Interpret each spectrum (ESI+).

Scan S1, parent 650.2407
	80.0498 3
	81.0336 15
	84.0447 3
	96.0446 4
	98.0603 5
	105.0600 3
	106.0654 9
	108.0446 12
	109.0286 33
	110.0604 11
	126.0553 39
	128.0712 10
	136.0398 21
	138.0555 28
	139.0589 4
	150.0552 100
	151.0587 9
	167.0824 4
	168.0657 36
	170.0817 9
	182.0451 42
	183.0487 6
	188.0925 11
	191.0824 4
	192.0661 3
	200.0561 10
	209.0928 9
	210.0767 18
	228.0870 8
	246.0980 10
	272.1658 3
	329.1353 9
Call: Fragments with one fitting formula: 170.0817 C8H12NO3+, 168.0657 C8H10NO3+, 138.0555 C7H8NO2+, 128.0712 C6H10NO2+, 126.0553 C6H8NO2+, 110.0604 C6H8NO+, 109.0286 C6H5O2+, 108.0446 C6H6NO+, 106.0654 C7H8N+, 98.0603 C5H8NO+, 81.0336 C5H5O+. Ranked ion formulas (unconfirmed): C26H40N3O16+ (score 0.29, explains 100%). Retention 0.9 min.

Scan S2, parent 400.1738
	60.0813 5 "C3H10N+"
	70.0655 6 "C4H8N+"
	86.0966 25 "C5H12N+"
	104.1071 100 "C5H14NO+"
	105.1107 7
	125.0006 6 "C2H6O4P+"
	130.0869 4 "C6H12NO2+"
	139.0875 4
	184.0738 83 "C5H15NO4P+"
	185.0778 5
	187.1449 3
	217.1081 6 "C10H17O5+"
	249.0618 7
	253.8319 3
	258.1459 4
	262.8875 4
	322.2631 4
	382.1631 8 "C15H29NO8P+"
	400.1736 14 "precursor"
Call: A weak lead: LPC 7:1;O2, C15H30NO9P, [M+H]+. Retention 1.2 min.

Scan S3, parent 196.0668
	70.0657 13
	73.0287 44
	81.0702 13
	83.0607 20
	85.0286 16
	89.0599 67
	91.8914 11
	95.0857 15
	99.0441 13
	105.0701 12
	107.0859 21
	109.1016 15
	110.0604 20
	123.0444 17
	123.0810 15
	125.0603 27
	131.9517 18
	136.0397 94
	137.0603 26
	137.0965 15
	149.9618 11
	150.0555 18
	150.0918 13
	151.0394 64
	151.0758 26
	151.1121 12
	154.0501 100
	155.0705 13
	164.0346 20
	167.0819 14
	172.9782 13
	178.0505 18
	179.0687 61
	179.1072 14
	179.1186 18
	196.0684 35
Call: Fragments with one fitting formula: 150.0918 C9H12NO+, 123.0810 C8H11O+, 83.0607 C4H7N2+. Retention 1.6 min.

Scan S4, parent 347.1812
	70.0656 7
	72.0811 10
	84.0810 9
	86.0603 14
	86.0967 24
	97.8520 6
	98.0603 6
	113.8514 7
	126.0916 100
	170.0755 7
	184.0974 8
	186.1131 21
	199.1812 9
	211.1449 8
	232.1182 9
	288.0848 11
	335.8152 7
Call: Ranked ion formulas (unconfirmed): C15H27N2O7+ (score 0.65, explains 77%). Top candidate: [M+H]+ of C15H26N2O7. If C15H27N2O7+: main product ions: 232.1182 C10H18NO5+, 211.1449 C11H19N2O2+, 199.1812 C11H23N2O+, 186.1131 C9H16NO3+, 184.0974 C9H14NO3+, 126.0916 C7H12NO+, 98.0603 C5H8NO+, 86.0967 C5H12N+, 86.0603 C4H8NO+, 84.0810 C5H10N+, 72.0811 C4H10N+, 70.0656 C4H8N+. Retention 1.4 min.

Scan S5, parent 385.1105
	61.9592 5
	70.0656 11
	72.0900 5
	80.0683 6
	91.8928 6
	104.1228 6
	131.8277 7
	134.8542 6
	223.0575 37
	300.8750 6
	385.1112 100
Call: Precursor loses C6H10O5 to 223.0575. Fragments with one fitting formula: 70.0656 C4H8N+. Often a marker: 70.0656 (proline immonium); isomers are possible. Retention 1.3 min.

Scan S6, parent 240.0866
	58.0517 6
	58.0657 7 "C3H8N+"
	60.0813 15 "C3H10N+"
	73.0287 30 "C3H5O2+"
	84.0449 8 "C4H6NO+"
	89.0598 47 "C4H9O2+"
	91.8925 8
	95.0494 11 "C6H7O+"
	99.0443 17 "C5H7O2+"
	105.0338 6 "C7H5O+"
	107.0857 9 "C8H11+"
	109.0651 9 "C7H9O+"
	111.0812 8 "C7H11O+"
	116.0678 6
	121.0648 7 "C8H9O+"
	123.0809 11 "C8H11O+"
	133.0867 20
	135.0444 10 "C8H7O2+"
	137.0606 9 "C8H9O2+"
	137.0966 7 "C9H13O+"
	138.0553 38 "C7H8NO2+"
	139.0762 7 "C8H11O2+"
	163.0756 14 "C10H11O2+"
	165.0919 7 "C10H13O2+"
	165.1025 7
	180.0659 58 "C9H10NO3+"
	181.0499 16 "C9H9O4+"
	183.1021 6
	195.1233 21
	197.8657 6
	198.0765 100 "C9H12NO4+"
	199.0802 12
	221.9405 6
	222.1131 7
	234.9618 7
	240.0872 22 "precursor"
Call: Tentative composition C11H14NO5+. Retention 1.3 min.

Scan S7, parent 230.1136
	69.0338 2 "C4H5O+"
	70.0655 17 "C4H8N+"
	72.0811 6 "C4H10N+"
	81.0337 3 "C5H5O+"
	84.0445 2 "C4H6NO+"
	84.0810 2 "C5H10N+"
	86.0602 2 "C4H8NO+"
	86.0965 7 "C5H12N+"
	90.0550 5 "C3H8NO2+"
	98.0601 3 "C5H8NO+"
	99.0441 3 "C5H7O2+"
	113.0711 2 "C5H9N2O+"
	115.0868 8 "C5H11N2O+"
	116.0708 4 "C5H10NO2+"
	139.0870 3 "C7H11N2O+"
	140.0710 2 "C7H10NO2+"
	141.0662 3 "C6H9N2O2+"
	142.0866 6 "C7H12NO2+"
	142.1230 6 "C8H16NO+"
	151.1232 4
	153.1024 3 "C8H13N2O+"
	156.0406 3 "C5H6N3O3+"
	159.0765 8 "C6H11N2O3+"
	181.1338 4
	182.0814 2
	183.1132 3
	184.1085 14 "C8H14N3O2+"
	186.1128 2
	193.1342 2
	211.1080 3
	211.1444 9
	212.0921 2
	212.1032 4 "C9H14N3O3+"
	213.1236 3
	213.1963 2
	230.1136 100 "precursor"
Call: Likely formula C9H15N3O4 ([M+H]+, ion C9H16N3O4+). Retention 0.4 min.

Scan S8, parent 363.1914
	60.0561 14
	84.0810 4 "C5H10N+"
	85.0285 4
	86.0350 46
	86.0965 3
	105.0700 38 "C8H9+"
	167.0704 100 "C9H11O3+"
	168.0736 4
	260.1031 11
	273.1598 7 "C16H21N2O2+"
	278.1137 41
	279.1169 5
	303.1704 4 "C17H23N2O3+"
	304.0928 12
	363.1915 50 "precursor"
Call: Tentative composition C19H27N2O5+. Retention 0.7 min.

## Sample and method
Source: Homo sapiens
Mass spectrometer: Q Exactive
Study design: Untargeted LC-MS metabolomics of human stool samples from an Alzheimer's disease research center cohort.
Material: stool
Study: U19 Stanford ADRC Samples
